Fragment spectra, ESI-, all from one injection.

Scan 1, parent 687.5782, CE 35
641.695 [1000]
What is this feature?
Likely inorganic or metal-containing ion. This scan alone may not settle the call. Retention 104.9 min.

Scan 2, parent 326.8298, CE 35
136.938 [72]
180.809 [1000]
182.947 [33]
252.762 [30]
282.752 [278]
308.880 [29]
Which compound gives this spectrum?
Likely inorganic or metal-containing ion. Retention 105.2 min.

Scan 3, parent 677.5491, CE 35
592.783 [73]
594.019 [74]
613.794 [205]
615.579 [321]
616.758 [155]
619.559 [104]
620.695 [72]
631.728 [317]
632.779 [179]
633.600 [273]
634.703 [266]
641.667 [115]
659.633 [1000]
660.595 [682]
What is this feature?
Likely inorganic or metal-containing ion. Retention 104.8 min.

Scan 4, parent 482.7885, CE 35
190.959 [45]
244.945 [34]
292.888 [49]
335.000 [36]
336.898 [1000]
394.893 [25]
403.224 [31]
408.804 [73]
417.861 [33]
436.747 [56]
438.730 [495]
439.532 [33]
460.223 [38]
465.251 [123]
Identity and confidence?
Likely inorganic or metal-containing ion. Retention 105.2 min.

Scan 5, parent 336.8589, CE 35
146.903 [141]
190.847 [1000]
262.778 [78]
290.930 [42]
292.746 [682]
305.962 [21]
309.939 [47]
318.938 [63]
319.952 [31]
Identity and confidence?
Likely inorganic or metal-containing ion. Retention 105.6 min.

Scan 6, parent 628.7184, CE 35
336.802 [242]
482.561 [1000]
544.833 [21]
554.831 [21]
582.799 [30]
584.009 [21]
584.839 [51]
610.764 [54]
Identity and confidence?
Likely inorganic or metal-containing ion. Retention 105.3 min.

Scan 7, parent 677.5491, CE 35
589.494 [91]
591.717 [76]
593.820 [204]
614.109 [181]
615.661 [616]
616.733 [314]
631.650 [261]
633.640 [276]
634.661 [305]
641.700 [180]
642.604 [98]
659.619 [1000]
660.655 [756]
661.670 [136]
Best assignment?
Likely inorganic or metal-containing ion. Retention 104.7 min.

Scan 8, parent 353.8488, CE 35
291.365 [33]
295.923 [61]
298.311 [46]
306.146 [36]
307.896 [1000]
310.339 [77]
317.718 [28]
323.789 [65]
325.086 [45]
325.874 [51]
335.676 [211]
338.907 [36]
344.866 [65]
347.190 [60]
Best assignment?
Likely inorganic or metal-containing ion. Retention 105.3 min.

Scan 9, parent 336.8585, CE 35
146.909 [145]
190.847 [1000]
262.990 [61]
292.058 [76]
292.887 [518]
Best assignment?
Likely inorganic or metal-containing ion. Retention 105.1 min.

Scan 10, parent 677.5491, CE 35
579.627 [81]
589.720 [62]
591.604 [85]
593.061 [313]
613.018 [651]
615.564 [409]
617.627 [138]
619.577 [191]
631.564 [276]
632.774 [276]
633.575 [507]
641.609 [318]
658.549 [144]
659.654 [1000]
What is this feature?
Likely inorganic or metal-containing ion. Retention 105.0 min.

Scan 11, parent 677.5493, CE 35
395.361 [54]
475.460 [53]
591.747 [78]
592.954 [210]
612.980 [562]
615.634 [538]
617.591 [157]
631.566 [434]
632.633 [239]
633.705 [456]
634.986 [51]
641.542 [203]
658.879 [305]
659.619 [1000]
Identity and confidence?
Likely inorganic or metal-containing ion. Retention 105.0 min.

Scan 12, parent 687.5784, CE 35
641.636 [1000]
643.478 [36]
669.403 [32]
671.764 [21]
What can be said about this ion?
Likely inorganic or metal-containing ion. Retention 104.9 min.

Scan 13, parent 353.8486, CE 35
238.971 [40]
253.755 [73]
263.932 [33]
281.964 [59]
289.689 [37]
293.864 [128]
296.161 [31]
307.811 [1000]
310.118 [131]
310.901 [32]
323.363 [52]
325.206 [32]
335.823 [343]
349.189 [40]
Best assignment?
Likely inorganic or metal-containing ion. Retention 105.3 min.

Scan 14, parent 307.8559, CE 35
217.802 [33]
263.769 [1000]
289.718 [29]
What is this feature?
Likely inorganic or metal-containing ion. Retention 105.4 min.

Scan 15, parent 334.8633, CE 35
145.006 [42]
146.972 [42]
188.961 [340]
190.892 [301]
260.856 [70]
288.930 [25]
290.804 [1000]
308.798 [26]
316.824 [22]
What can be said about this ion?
Likely inorganic or metal-containing ion. Retention 105.3 min.

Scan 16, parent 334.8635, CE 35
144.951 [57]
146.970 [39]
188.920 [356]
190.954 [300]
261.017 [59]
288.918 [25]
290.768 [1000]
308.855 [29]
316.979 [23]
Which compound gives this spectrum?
Likely inorganic or metal-containing ion. Retention 105.3 min.

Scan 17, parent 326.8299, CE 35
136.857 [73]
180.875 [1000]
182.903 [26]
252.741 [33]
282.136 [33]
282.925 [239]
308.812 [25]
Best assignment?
Likely inorganic or metal-containing ion. Retention 105.2 min.

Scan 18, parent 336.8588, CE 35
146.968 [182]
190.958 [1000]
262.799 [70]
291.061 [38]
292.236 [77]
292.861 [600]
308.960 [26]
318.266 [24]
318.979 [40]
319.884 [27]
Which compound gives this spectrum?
Likely inorganic or metal-containing ion. Retention 105.7 min.

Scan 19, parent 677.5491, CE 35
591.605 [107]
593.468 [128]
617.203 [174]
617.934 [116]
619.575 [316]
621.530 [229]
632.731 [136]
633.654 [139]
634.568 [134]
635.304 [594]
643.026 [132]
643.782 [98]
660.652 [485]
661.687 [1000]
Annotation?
Likely inorganic or metal-containing ion. Retention 104.8 min.

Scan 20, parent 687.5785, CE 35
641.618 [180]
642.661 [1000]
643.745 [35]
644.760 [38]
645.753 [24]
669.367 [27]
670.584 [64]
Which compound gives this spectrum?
Likely inorganic or metal-containing ion. Retention 105.0 min.

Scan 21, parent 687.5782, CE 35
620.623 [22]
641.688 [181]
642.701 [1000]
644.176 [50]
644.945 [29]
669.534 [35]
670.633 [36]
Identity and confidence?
Likely inorganic or metal-containing ion. Retention 105.0 min.

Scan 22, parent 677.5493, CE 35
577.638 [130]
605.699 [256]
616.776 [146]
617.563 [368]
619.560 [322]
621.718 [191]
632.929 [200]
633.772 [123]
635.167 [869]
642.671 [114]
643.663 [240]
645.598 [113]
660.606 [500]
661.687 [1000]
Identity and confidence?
Likely inorganic or metal-containing ion. Retention 104.8 min.

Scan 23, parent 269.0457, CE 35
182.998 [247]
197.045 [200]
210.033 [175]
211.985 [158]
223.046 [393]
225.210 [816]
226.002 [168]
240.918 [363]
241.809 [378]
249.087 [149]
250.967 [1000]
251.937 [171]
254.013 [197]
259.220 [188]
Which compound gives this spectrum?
Ion formula probably C15H9O5-. Much of the strong signal is not assigned to this ion. Retention 105.7 min.

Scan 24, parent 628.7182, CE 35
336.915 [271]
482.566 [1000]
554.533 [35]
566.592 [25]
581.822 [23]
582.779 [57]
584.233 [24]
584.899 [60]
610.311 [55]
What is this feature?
Likely inorganic or metal-containing ion. Retention 105.3 min.

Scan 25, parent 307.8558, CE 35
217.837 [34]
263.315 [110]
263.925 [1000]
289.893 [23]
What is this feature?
Likely inorganic or metal-containing ion. Retention 105.5 min.

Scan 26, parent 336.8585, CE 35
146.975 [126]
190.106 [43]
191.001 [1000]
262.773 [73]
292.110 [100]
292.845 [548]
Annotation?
Likely inorganic or metal-containing ion. This scan alone may not settle the call. Retention 105.2 min.

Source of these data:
Listed for the study as a whole: Petroselinum crispum, blank sample
Instrument: LTQ-FT (Thermo Fisher Scientific)
Run details: treatment: greenhouse grown; tissue: shoot; cultivar: Paramount; organism: Petroselinum crispum
Data set: LC-MS analysis of parsley
